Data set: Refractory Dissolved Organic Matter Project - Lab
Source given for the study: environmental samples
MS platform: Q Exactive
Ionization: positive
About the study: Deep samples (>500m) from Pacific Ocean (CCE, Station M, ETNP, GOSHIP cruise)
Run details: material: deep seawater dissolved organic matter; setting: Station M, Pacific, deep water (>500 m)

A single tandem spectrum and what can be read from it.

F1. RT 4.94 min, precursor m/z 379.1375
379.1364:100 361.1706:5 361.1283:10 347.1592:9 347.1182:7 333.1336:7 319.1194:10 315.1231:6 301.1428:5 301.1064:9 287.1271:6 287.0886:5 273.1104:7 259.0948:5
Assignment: Best ion formula, uncertain: C19H23O8+.
